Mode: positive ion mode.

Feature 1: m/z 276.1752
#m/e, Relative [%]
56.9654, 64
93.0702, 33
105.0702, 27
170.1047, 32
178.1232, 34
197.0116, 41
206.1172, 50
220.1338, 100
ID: Tentative composition C20H22N+. A better scan would help confirm this. Observed at 412 s.

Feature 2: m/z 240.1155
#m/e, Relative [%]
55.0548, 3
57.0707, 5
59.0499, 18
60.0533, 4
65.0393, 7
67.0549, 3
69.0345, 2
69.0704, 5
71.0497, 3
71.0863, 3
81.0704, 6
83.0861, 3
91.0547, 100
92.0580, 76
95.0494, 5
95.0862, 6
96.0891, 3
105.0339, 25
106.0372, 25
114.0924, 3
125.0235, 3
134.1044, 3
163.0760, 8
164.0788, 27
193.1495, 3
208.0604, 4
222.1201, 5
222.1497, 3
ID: Tentative composition C13H19ClNO+. A better scan would help confirm this. Observed at 413 s.
Peaks:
  105.0339 = C7H5O+ (loss of C6H14ClN)
  95.0862 = C7H11+ (loss of C6H8ClNO)
  95.0494 = C6H7O+ (loss of C7H12ClN)
  91.0547 = C7H7+ (loss of C6H12ClNO)
  81.0704 = C6H9+ (loss of C7H10ClNO)
  69.0704 = C5H9+ (loss of C8H10ClNO)
  65.0393 = C5H5+ (loss of C8H14ClNO)
  59.0499 = C3H7O+ (loss of C10H12ClN)
  57.0707 = C4H9+ (loss of C9H10ClNO)

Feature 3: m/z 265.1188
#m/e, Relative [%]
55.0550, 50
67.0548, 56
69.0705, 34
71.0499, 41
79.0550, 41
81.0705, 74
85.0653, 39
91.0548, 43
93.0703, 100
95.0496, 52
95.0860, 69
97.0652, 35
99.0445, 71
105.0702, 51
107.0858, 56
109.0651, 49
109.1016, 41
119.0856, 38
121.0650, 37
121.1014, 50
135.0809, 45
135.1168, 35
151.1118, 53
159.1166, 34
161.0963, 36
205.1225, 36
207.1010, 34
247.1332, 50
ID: Composition C13H17N2O4+; not identified further. A better scan would help confirm this. Observed at 413 s.
Peaks:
  207.1010 = C12H15O3+ (loss of CH2N2O)
  161.0963 = C11H13O+ (loss of C2H4N2O3)
  159.1166 = C12H15+ (loss of CH2N2O4)
  151.1118 = C10H15O+ (loss of C3H2N2O3)
  135.1168 = C10H15+ (loss of C3H2N2O4)
  135.0809 = C9H11O+ (loss of C4H6N2O3)
  121.1014 = C9H13+ (loss of C4H4N2O4)
  121.0650 = C8H9O+ (loss of C5H8N2O3)
  119.0856 = C9H11+ (loss of C4H6N2O4)
  109.1016 = C8H13+ (loss of C5H4N2O4)
  109.0651 = C7H9O+ (loss of C6H8N2O3)
  107.0858 = C8H11+ (loss of C5H6N2O4)
  105.0702 = C8H9+ (loss of C5H8N2O4)
  99.0445 = C5H7O2+ (loss of C8H10N2O2)
  97.0652 = C6H9O+ (loss of C7H8N2O3)
  95.0860 = C7H11+ (loss of C6H6N2O4)
  95.0496 = C6H7O+ (loss of C7H10N2O3)
  93.0703 = C7H9+ (loss of C6H8N2O4)
  91.0548 = C7H7+ (loss of C6H10N2O4)
  85.0653 = C5H9O+ (loss of C8H8N2O3)
  81.0705 = C6H9+ (loss of C7H8N2O4)
  79.0550 = C6H7+ (loss of C7H10N2O4)
  71.0499 = C4H7O+ (loss of C9H10N2O3)
  69.0705 = C5H9+ (loss of C8H8N2O4)
  67.0548 = C5H7+ (loss of C8H10N2O4)
  55.0550 = C4H7+

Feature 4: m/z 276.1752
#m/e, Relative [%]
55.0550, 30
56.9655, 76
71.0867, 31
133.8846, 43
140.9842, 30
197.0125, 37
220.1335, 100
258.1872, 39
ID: Tentative composition C20H22N+. A better scan would help confirm this. Observed at 413 s.

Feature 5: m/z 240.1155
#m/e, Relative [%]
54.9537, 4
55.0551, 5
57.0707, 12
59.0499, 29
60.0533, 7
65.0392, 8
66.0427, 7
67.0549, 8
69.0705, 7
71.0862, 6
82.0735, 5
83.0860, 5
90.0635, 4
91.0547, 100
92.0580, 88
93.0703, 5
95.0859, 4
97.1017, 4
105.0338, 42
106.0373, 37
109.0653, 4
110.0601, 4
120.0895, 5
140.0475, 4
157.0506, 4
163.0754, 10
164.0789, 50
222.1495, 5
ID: Likely formula C13H18ClNO ([M+H]+, ion C13H19ClNO+). A better scan would help confirm this. Observed at 413 s.
Peaks:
  110.0601 = C6H8NO+ (loss of C7H11Cl)
  105.0338 = C7H5O+ (loss of C6H14ClN)
  97.1017 = C7H13+ (loss of C6H6ClNO)
  93.0703 = C7H9+ (loss of C6H10ClNO)
  91.0547 = C7H7+ (loss of C6H12ClNO)
  83.0860 = C6H11+ (loss of C7H8ClNO)
  71.0862 = C5H11+ (loss of C8H8ClNO)
  69.0705 = C5H9+ (loss of C8H10ClNO)
  67.0549 = C5H7+ (loss of C8H12ClNO)
  65.0392 = C5H5+ (loss of C8H14ClNO)
  59.0499 = C3H7O+ (loss of C10H12ClN)
  57.0707 = C4H9+ (loss of C9H10ClNO)
  55.0551 = C4H7+ (loss of C9H12ClNO)

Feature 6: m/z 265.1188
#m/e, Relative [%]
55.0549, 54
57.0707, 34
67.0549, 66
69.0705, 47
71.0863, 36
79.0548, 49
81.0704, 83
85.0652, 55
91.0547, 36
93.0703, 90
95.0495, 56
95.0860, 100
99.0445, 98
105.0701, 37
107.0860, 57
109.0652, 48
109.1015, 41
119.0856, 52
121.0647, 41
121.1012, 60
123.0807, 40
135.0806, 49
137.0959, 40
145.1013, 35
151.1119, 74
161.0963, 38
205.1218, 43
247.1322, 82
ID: Composition C13H17N2O4+; not identified further. A better scan would help confirm this. Observed at 414 s.
Peaks:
  161.0963 = C11H13O+ (loss of C2H4N2O3)
  151.1119 = C10H15O+ (loss of C3H2N2O3)
  145.1013 = C11H13+ (loss of C2H4N2O4)
  137.0959 = C9H13O+ (loss of C4H4N2O3)
  135.0806 = C9H11O+ (loss of C4H6N2O3)
  123.0807 = C8H11O+ (loss of C5H6N2O3)
  121.1012 = C9H13+ (loss of C4H4N2O4)
  121.0647 = C8H9O+ (loss of C5H8N2O3)
  119.0856 = C9H11+ (loss of C4H6N2O4)
  109.1015 = C8H13+ (loss of C5H4N2O4)
  109.0652 = C7H9O+ (loss of C6H8N2O3)
  107.0860 = C8H11+ (loss of C5H6N2O4)
  105.0701 = C8H9+ (loss of C5H8N2O4)
  99.0445 = C5H7O2+ (loss of C8H10N2O2)
  95.0860 = C7H11+ (loss of C6H6N2O4)
  95.0495 = C6H7O+ (loss of C7H10N2O3)
  93.0703 = C7H9+ (loss of C6H8N2O4)
  91.0547 = C7H7+ (loss of C6H10N2O4)
  85.0652 = C5H9O+ (loss of C8H8N2O3)
  81.0704 = C6H9+ (loss of C7H8N2O4)
  79.0548 = C6H7+ (loss of C7H10N2O4)
  71.0863 = C5H11+ (loss of C8H6N2O4)
  69.0705 = C5H9+ (loss of C8H8N2O4)
  67.0549 = C5H7+ (loss of C8H10N2O4)
  57.0707 = C4H9+
  55.0549 = C4H7+

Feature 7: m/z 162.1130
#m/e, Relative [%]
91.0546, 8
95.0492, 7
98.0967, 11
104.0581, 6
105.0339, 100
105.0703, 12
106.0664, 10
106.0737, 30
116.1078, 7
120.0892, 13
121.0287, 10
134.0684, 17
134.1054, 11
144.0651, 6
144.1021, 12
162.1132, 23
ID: Tentative composition C7H16NO3+. Some main peaks are unassigned, so the spectrum may be mixed. Observed at 414 s.

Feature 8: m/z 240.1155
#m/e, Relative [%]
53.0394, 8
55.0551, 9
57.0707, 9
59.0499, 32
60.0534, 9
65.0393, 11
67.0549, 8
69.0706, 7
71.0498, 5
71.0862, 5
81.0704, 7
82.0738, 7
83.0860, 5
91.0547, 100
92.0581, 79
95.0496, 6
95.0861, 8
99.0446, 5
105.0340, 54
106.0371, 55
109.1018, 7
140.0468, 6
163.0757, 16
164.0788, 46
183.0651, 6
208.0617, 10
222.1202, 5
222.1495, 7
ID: Likely formula C13H18ClNO ([M+H]+, ion C13H19ClNO+). A better scan would help confirm this. Observed at 414 s.
Peaks:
  109.1018 = C8H13+ (loss of C5H6ClNO)
  105.0340 = C7H5O+ (loss of C6H14ClN)
  95.0861 = C7H11+ (loss of C6H8ClNO)
  95.0496 = C6H7O+ (loss of C7H12ClN)
  91.0547 = C7H7+ (loss of C6H12ClNO)
  83.0860 = C6H11+ (loss of C7H8ClNO)
  81.0704 = C6H9+ (loss of C7H10ClNO)
  71.0862 = C5H11+ (loss of C8H8ClNO)
  71.0498 = C4H7O+ (loss of C9H12ClN)
  69.0706 = C5H9+ (loss of C8H10ClNO)
  67.0549 = C5H7+ (loss of C8H12ClNO)
  65.0393 = C5H5+ (loss of C8H14ClNO)
  59.0499 = C3H7O+ (loss of C10H12ClN)
  57.0707 = C4H9+ (loss of C9H10ClNO)
  55.0551 = C4H7+ (loss of C9H12ClNO)
  53.0394 = C4H5+ (loss of C9H14ClNO)

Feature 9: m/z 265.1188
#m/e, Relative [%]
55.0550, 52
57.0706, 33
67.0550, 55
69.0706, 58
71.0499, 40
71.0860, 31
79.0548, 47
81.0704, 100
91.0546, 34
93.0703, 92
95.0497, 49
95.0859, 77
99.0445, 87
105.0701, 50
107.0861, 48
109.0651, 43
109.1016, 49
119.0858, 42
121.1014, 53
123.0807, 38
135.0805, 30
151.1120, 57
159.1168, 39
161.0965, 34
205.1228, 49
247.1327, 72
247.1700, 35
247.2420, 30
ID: Composition C13H17N2O4+; not identified further. A better scan would help confirm this. Observed at 414 s.
Peaks:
  161.0965 = C11H13O+ (loss of C2H4N2O3)
  159.1168 = C12H15+ (loss of CH2N2O4)
  151.1120 = C10H15O+ (loss of C3H2N2O3)
  135.0805 = C9H11O+ (loss of C4H6N2O3)
  123.0807 = C8H11O+ (loss of C5H6N2O3)
  121.1014 = C9H13+ (loss of C4H4N2O4)
  119.0858 = C9H11+ (loss of C4H6N2O4)
  109.1016 = C8H13+ (loss of C5H4N2O4)
  109.0651 = C7H9O+ (loss of C6H8N2O3)
  107.0861 = C8H11+ (loss of C5H6N2O4)
  105.0701 = C8H9+ (loss of C5H8N2O4)
  99.0445 = C5H7O2+ (loss of C8H10N2O2)
  95.0859 = C7H11+ (loss of C6H6N2O4)
  95.0497 = C6H7O+ (loss of C7H10N2O3)
  93.0703 = C7H9+ (loss of C6H8N2O4)
  91.0546 = C7H7+ (loss of C6H10N2O4)
  81.0704 = C6H9+ (loss of C7H8N2O4)
  79.0548 = C6H7+ (loss of C7H10N2O4)
  71.0860 = C5H11+ (loss of C8H6N2O4)
  71.0499 = C4H7O+ (loss of C9H10N2O3)
  69.0706 = C5H9+ (loss of C8H8N2O4)
  67.0550 = C5H7+ (loss of C8H10N2O4)
  57.0706 = C4H9+
  55.0550 = C4H7+

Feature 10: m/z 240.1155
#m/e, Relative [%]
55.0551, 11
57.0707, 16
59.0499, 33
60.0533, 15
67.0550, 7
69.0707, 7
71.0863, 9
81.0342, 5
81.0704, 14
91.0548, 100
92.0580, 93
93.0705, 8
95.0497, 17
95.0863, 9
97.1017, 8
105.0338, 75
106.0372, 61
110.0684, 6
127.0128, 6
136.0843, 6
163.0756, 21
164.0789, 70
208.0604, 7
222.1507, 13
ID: Likely formula C13H18ClNO ([M+H]+, ion C13H19ClNO+). A better scan would help confirm this. Observed at 415 s.
Peaks:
  105.0338 = C7H5O+ (loss of C6H14ClN)
  97.1017 = C7H13+ (loss of C6H6ClNO)
  95.0863 = C7H11+ (loss of C6H8ClNO)
  95.0497 = C6H7O+ (loss of C7H12ClN)
  93.0705 = C7H9+ (loss of C6H10ClNO)
  91.0548 = C7H7+ (loss of C6H12ClNO)
  81.0704 = C6H9+ (loss of C7H10ClNO)
  81.0342 = C5H5O+ (loss of C8H14ClN)
  71.0863 = C5H11+ (loss of C8H8ClNO)
  69.0707 = C5H9+ (loss of C8H10ClNO)
  67.0550 = C5H7+ (loss of C8H12ClNO)
  59.0499 = C3H7O+ (loss of C10H12ClN)
  57.0707 = C4H9+ (loss of C9H10ClNO)
  55.0551 = C4H7+ (loss of C9H12ClNO)

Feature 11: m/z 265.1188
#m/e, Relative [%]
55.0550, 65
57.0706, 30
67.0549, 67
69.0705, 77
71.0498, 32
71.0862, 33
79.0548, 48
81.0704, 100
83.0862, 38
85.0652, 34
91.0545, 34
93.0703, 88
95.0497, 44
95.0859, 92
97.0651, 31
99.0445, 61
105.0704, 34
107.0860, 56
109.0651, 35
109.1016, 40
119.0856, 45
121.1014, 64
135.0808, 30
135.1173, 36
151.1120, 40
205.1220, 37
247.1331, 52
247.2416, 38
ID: Composition C13H17N2O4+; not identified further. A better scan would help confirm this. Observed at 415 s.
Peaks:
  151.1120 = C10H15O+ (loss of C3H2N2O3)
  135.1173 = C10H15+ (loss of C3H2N2O4)
  135.0808 = C9H11O+ (loss of C4H6N2O3)
  121.1014 = C9H13+ (loss of C4H4N2O4)
  119.0856 = C9H11+ (loss of C4H6N2O4)
  109.1016 = C8H13+ (loss of C5H4N2O4)
  109.0651 = C7H9O+ (loss of C6H8N2O3)
  107.0860 = C8H11+ (loss of C5H6N2O4)
  105.0704 = C8H9+ (loss of C5H8N2O4)
  99.0445 = C5H7O2+ (loss of C8H10N2O2)
  97.0651 = C6H9O+ (loss of C7H8N2O3)
  95.0859 = C7H11+ (loss of C6H6N2O4)
  95.0497 = C6H7O+ (loss of C7H10N2O3)
  93.0703 = C7H9+ (loss of C6H8N2O4)
  91.0545 = C7H7+ (loss of C6H10N2O4)
  85.0652 = C5H9O+ (loss of C8H8N2O3)
  83.0862 = C6H11+ (loss of C7H6N2O4)
  81.0704 = C6H9+ (loss of C7H8N2O4)
  79.0548 = C6H7+ (loss of C7H10N2O4)
  71.0862 = C5H11+ (loss of C8H6N2O4)
  71.0498 = C4H7O+ (loss of C9H10N2O3)
  69.0705 = C5H9+ (loss of C8H8N2O4)
  67.0549 = C5H7+ (loss of C8H10N2O4)
  57.0706 = C4H9+
  55.0550 = C4H7+

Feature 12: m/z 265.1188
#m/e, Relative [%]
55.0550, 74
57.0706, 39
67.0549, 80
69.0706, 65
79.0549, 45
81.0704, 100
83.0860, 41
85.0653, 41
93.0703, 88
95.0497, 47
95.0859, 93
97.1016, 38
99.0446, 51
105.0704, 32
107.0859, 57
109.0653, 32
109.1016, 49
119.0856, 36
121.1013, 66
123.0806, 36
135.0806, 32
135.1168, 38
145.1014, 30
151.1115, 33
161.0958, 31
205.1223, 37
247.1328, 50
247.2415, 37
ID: Composition C13H17N2O4+; not identified further. A better scan would help confirm this. Observed at 416 s.
Peaks:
  161.0958 = C11H13O+ (loss of C2H4N2O3)
  151.1115 = C10H15O+ (loss of C3H2N2O3)
  145.1014 = C11H13+ (loss of C2H4N2O4)
  135.1168 = C10H15+ (loss of C3H2N2O4)
  135.0806 = C9H11O+ (loss of C4H6N2O3)
  123.0806 = C8H11O+ (loss of C5H6N2O3)
  121.1013 = C9H13+ (loss of C4H4N2O4)
  119.0856 = C9H11+ (loss of C4H6N2O4)
  109.1016 = C8H13+ (loss of C5H4N2O4)
  109.0653 = C7H9O+ (loss of C6H8N2O3)
  107.0859 = C8H11+ (loss of C5H6N2O4)
  105.0704 = C8H9+ (loss of C5H8N2O4)
  99.0446 = C5H7O2+ (loss of C8H10N2O2)
  97.1016 = C7H13+ (loss of C6H4N2O4)
  95.0859 = C7H11+ (loss of C6H6N2O4)
  95.0497 = C6H7O+ (loss of C7H10N2O3)
  93.0703 = C7H9+ (loss of C6H8N2O4)
  85.0653 = C5H9O+ (loss of C8H8N2O3)
  83.0860 = C6H11+ (loss of C7H6N2O4)
  81.0704 = C6H9+ (loss of C7H8N2O4)
  79.0549 = C6H7+ (loss of C7H10N2O4)
  69.0706 = C5H9+ (loss of C8H8N2O4)
  67.0549 = C5H7+ (loss of C8H10N2O4)
  57.0706 = C4H9+
  55.0550 = C4H7+

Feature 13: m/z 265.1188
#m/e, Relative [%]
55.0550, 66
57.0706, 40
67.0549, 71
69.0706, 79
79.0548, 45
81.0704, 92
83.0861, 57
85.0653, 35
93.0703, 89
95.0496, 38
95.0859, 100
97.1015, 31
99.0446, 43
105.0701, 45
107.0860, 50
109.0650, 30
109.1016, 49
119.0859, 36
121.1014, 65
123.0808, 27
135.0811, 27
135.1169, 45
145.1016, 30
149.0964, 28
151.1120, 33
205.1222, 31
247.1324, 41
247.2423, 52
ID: Composition C13H17N2O4+; not identified further. A better scan would help confirm this. Observed at 417 s.
Peaks:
  151.1120 = C10H15O+ (loss of C3H2N2O3)
  149.0964 = C10H13O+ (loss of C3H4N2O3)
  145.1016 = C11H13+ (loss of C2H4N2O4)
  135.1169 = C10H15+ (loss of C3H2N2O4)
  135.0811 = C9H11O+ (loss of C4H6N2O3)
  123.0808 = C8H11O+ (loss of C5H6N2O3)
  121.1014 = C9H13+ (loss of C4H4N2O4)
  119.0859 = C9H11+ (loss of C4H6N2O4)
  109.1016 = C8H13+ (loss of C5H4N2O4)
  109.0650 = C7H9O+ (loss of C6H8N2O3)
  107.0860 = C8H11+ (loss of C5H6N2O4)
  105.0701 = C8H9+ (loss of C5H8N2O4)
  99.0446 = C5H7O2+ (loss of C8H10N2O2)
  97.1015 = C7H13+ (loss of C6H4N2O4)
  95.0859 = C7H11+ (loss of C6H6N2O4)
  95.0496 = C6H7O+ (loss of C7H10N2O3)
  93.0703 = C7H9+ (loss of C6H8N2O4)
  85.0653 = C5H9O+ (loss of C8H8N2O3)
  83.0861 = C6H11+ (loss of C7H6N2O4)
  81.0704 = C6H9+ (loss of C7H8N2O4)
  79.0548 = C6H7+ (loss of C7H10N2O4)
  69.0706 = C5H9+ (loss of C8H8N2O4)
  67.0549 = C5H7+ (loss of C8H10N2O4)
  57.0706 = C4H9+
  55.0550 = C4H7+

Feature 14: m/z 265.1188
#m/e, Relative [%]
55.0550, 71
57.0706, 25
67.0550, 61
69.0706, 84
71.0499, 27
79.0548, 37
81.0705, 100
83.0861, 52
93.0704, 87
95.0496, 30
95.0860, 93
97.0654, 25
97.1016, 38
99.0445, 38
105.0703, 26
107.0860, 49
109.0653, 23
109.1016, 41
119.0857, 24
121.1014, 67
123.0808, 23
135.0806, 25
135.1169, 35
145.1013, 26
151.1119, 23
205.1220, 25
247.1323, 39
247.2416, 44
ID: Composition C13H17N2O4+; not identified further. A better scan would help confirm this. Observed at 417 s.
Peaks:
  151.1119 = C10H15O+ (loss of C3H2N2O3)
  145.1013 = C11H13+ (loss of C2H4N2O4)
  135.1169 = C10H15+ (loss of C3H2N2O4)
  135.0806 = C9H11O+ (loss of C4H6N2O3)
  123.0808 = C8H11O+ (loss of C5H6N2O3)
  121.1014 = C9H13+ (loss of C4H4N2O4)
  119.0857 = C9H11+ (loss of C4H6N2O4)
  109.1016 = C8H13+ (loss of C5H4N2O4)
  109.0653 = C7H9O+ (loss of C6H8N2O3)
  107.0860 = C8H11+ (loss of C5H6N2O4)
  105.0703 = C8H9+ (loss of C5H8N2O4)
  99.0445 = C5H7O2+ (loss of C8H10N2O2)
  97.1016 = C7H13+ (loss of C6H4N2O4)
  97.0654 = C6H9O+ (loss of C7H8N2O3)
  95.0860 = C7H11+ (loss of C6H6N2O4)
  95.0496 = C6H7O+ (loss of C7H10N2O3)
  93.0704 = C7H9+ (loss of C6H8N2O4)
  83.0861 = C6H11+ (loss of C7H6N2O4)
  81.0705 = C6H9+ (loss of C7H8N2O4)
  79.0548 = C6H7+ (loss of C7H10N2O4)
  71.0499 = C4H7O+ (loss of C9H10N2O3)
  69.0706 = C5H9+ (loss of C8H8N2O4)
  67.0550 = C5H7+ (loss of C8H10N2O4)
  57.0706 = C4H9+
  55.0550 = C4H7+

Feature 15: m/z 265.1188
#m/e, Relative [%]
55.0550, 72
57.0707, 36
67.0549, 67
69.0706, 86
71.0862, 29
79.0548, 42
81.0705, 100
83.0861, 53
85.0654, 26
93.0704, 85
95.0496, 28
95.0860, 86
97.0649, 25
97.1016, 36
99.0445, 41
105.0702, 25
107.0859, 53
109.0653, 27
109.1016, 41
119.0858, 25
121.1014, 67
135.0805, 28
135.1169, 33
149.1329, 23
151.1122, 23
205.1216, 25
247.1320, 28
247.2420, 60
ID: Composition C13H17N2O4+; not identified further. A better scan would help confirm this. Observed at 418 s.
Peaks:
  151.1122 = C10H15O+ (loss of C3H2N2O3)
  149.1329 = C11H17+ (loss of C2N2O4)
  135.1169 = C10H15+ (loss of C3H2N2O4)
  135.0805 = C9H11O+ (loss of C4H6N2O3)
  121.1014 = C9H13+ (loss of C4H4N2O4)
  119.0858 = C9H11+ (loss of C4H6N2O4)
  109.1016 = C8H13+ (loss of C5H4N2O4)
  109.0653 = C7H9O+ (loss of C6H8N2O3)
  107.0859 = C8H11+ (loss of C5H6N2O4)
  105.0702 = C8H9+ (loss of C5H8N2O4)
  99.0445 = C5H7O2+ (loss of C8H10N2O2)
  97.1016 = C7H13+ (loss of C6H4N2O4)
  97.0649 = C6H9O+ (loss of C7H8N2O3)
  95.0860 = C7H11+ (loss of C6H6N2O4)
  95.0496 = C6H7O+ (loss of C7H10N2O3)
  93.0704 = C7H9+ (loss of C6H8N2O4)
  85.0654 = C5H9O+ (loss of C8H8N2O3)
  83.0861 = C6H11+ (loss of C7H6N2O4)
  81.0705 = C6H9+ (loss of C7H8N2O4)
  79.0548 = C6H7+ (loss of C7H10N2O4)
  71.0862 = C5H11+ (loss of C8H6N2O4)
  69.0706 = C5H9+ (loss of C8H8N2O4)
  67.0549 = C5H7+ (loss of C8H10N2O4)
  57.0707 = C4H9+
  55.0550 = C4H7+

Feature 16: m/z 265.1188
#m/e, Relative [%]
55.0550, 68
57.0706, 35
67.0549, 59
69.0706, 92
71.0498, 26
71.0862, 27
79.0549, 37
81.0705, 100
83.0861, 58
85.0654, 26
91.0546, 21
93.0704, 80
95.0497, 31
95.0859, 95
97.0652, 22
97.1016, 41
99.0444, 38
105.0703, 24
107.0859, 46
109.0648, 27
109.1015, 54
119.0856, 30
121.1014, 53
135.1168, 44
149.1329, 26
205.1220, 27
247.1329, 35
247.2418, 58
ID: Composition C13H17N2O4+; not identified further. A better scan would help confirm this. Observed at 419 s.
Peaks:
  149.1329 = C11H17+ (loss of C2N2O4)
  135.1168 = C10H15+ (loss of C3H2N2O4)
  121.1014 = C9H13+ (loss of C4H4N2O4)
  119.0856 = C9H11+ (loss of C4H6N2O4)
  109.1015 = C8H13+ (loss of C5H4N2O4)
  109.0648 = C7H9O+ (loss of C6H8N2O3)
  107.0859 = C8H11+ (loss of C5H6N2O4)
  105.0703 = C8H9+ (loss of C5H8N2O4)
  99.0444 = C5H7O2+ (loss of C8H10N2O2)
  97.1016 = C7H13+ (loss of C6H4N2O4)
  97.0652 = C6H9O+ (loss of C7H8N2O3)
  95.0859 = C7H11+ (loss of C6H6N2O4)
  95.0497 = C6H7O+ (loss of C7H10N2O3)
  93.0704 = C7H9+ (loss of C6H8N2O4)
  91.0546 = C7H7+ (loss of C6H10N2O4)
  85.0654 = C5H9O+ (loss of C8H8N2O3)
  83.0861 = C6H11+ (loss of C7H6N2O4)
  81.0705 = C6H9+ (loss of C7H8N2O4)
  79.0549 = C6H7+ (loss of C7H10N2O4)
  71.0862 = C5H11+ (loss of C8H6N2O4)
  71.0498 = C4H7O+ (loss of C9H10N2O3)
  69.0706 = C5H9+ (loss of C8H8N2O4)
  67.0549 = C5H7+ (loss of C8H10N2O4)
  57.0706 = C4H9+
  55.0550 = C4H7+

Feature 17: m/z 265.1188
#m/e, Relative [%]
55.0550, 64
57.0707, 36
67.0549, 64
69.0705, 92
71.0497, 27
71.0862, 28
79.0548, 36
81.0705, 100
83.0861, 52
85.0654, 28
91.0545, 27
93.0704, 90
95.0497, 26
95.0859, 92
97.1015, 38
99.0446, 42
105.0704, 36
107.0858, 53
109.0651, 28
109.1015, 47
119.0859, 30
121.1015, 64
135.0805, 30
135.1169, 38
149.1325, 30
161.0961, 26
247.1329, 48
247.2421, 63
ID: Composition C13H17N2O4+; not identified further. A better scan would help confirm this. Observed at 419 s.
Peaks:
  161.0961 = C11H13O+ (loss of C2H4N2O3)
  149.1325 = C11H17+ (loss of C2N2O4)
  135.1169 = C10H15+ (loss of C3H2N2O4)
  135.0805 = C9H11O+ (loss of C4H6N2O3)
  121.1015 = C9H13+ (loss of C4H4N2O4)
  119.0859 = C9H11+ (loss of C4H6N2O4)
  109.1015 = C8H13+ (loss of C5H4N2O4)
  109.0651 = C7H9O+ (loss of C6H8N2O3)
  107.0858 = C8H11+ (loss of C5H6N2O4)
  105.0704 = C8H9+ (loss of C5H8N2O4)
  99.0446 = C5H7O2+ (loss of C8H10N2O2)
  97.1015 = C7H13+ (loss of C6H4N2O4)
  95.0859 = C7H11+ (loss of C6H6N2O4)
  95.0497 = C6H7O+ (loss of C7H10N2O3)
  93.0704 = C7H9+ (loss of C6H8N2O4)
  91.0545 = C7H7+ (loss of C6H10N2O4)
  85.0654 = C5H9O+ (loss of C8H8N2O3)
  83.0861 = C6H11+ (loss of C7H6N2O4)
  81.0705 = C6H9+ (loss of C7H8N2O4)
  79.0548 = C6H7+ (loss of C7H10N2O4)
  71.0862 = C5H11+ (loss of C8H6N2O4)
  71.0497 = C4H7O+ (loss of C9H10N2O3)
  69.0705 = C5H9+ (loss of C8H8N2O4)
  67.0549 = C5H7+ (loss of C8H10N2O4)
  57.0707 = C4H9+
  55.0550 = C4H7+

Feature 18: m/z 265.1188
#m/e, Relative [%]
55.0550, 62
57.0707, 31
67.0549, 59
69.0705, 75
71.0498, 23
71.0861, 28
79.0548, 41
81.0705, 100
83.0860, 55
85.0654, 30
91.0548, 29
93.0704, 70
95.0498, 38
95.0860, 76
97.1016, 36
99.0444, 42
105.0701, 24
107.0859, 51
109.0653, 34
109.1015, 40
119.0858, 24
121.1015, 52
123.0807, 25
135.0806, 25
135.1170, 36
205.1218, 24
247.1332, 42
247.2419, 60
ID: Composition C13H17N2O4+; not identified further. A better scan would help confirm this. Observed at 420 s.
Peaks:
  135.1170 = C10H15+ (loss of C3H2N2O4)
  135.0806 = C9H11O+ (loss of C4H6N2O3)
  123.0807 = C8H11O+ (loss of C5H6N2O3)
  121.1015 = C9H13+ (loss of C4H4N2O4)
  119.0858 = C9H11+ (loss of C4H6N2O4)
  109.1015 = C8H13+ (loss of C5H4N2O4)
  109.0653 = C7H9O+ (loss of C6H8N2O3)
  107.0859 = C8H11+ (loss of C5H6N2O4)
  105.0701 = C8H9+ (loss of C5H8N2O4)
  99.0444 = C5H7O2+ (loss of C8H10N2O2)
  97.1016 = C7H13+ (loss of C6H4N2O4)
  95.0860 = C7H11+ (loss of C6H6N2O4)
  95.0498 = C6H7O+ (loss of C7H10N2O3)
  93.0704 = C7H9+ (loss of C6H8N2O4)
  91.0548 = C7H7+ (loss of C6H10N2O4)
  85.0654 = C5H9O+ (loss of C8H8N2O3)
  83.0860 = C6H11+ (loss of C7H6N2O4)
  81.0705 = C6H9+ (loss of C7H8N2O4)
  79.0548 = C6H7+ (loss of C7H10N2O4)
  71.0861 = C5H11+ (loss of C8H6N2O4)
  71.0498 = C4H7O+ (loss of C9H10N2O3)
  69.0705 = C5H9+ (loss of C8H8N2O4)
  67.0549 = C5H7+ (loss of C8H10N2O4)
  57.0707 = C4H9+
  55.0550 = C4H7+

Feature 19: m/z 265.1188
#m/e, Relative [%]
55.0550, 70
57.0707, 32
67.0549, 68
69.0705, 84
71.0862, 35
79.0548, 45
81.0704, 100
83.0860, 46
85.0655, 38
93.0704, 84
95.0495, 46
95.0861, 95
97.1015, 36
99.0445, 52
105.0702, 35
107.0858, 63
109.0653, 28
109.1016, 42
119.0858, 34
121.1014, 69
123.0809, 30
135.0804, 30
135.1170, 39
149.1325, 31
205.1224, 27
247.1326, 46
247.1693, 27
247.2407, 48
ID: Composition C13H17N2O4+; not identified further. A better scan would help confirm this. Observed at 420 s.
Peaks:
  149.1325 = C11H17+ (loss of C2N2O4)
  135.1170 = C10H15+ (loss of C3H2N2O4)
  135.0804 = C9H11O+ (loss of C4H6N2O3)
  123.0809 = C8H11O+ (loss of C5H6N2O3)
  121.1014 = C9H13+ (loss of C4H4N2O4)
  119.0858 = C9H11+ (loss of C4H6N2O4)
  109.1016 = C8H13+ (loss of C5H4N2O4)
  109.0653 = C7H9O+ (loss of C6H8N2O3)
  107.0858 = C8H11+ (loss of C5H6N2O4)
  105.0702 = C8H9+ (loss of C5H8N2O4)
  99.0445 = C5H7O2+ (loss of C8H10N2O2)
  97.1015 = C7H13+ (loss of C6H4N2O4)
  95.0861 = C7H11+ (loss of C6H6N2O4)
  95.0495 = C6H7O+ (loss of C7H10N2O3)
  93.0704 = C7H9+ (loss of C6H8N2O4)
  85.0655 = C5H9O+ (loss of C8H8N2O3)
  83.0860 = C6H11+ (loss of C7H6N2O4)
  81.0704 = C6H9+ (loss of C7H8N2O4)
  79.0548 = C6H7+ (loss of C7H10N2O4)
  71.0862 = C5H11+ (loss of C8H6N2O4)
  69.0705 = C5H9+ (loss of C8H8N2O4)
  67.0549 = C5H7+ (loss of C8H10N2O4)
  57.0707 = C4H9+
  55.0550 = C4H7+

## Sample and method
Source given for the study: chemicals
Instrument: Q Exactive Plus
Material: phenylacetyl L-glutamine
Dose: 1 uM
Setting: Floor surface
Time: 45 min
Study: Swabbing Project Massive Documents data
Tags: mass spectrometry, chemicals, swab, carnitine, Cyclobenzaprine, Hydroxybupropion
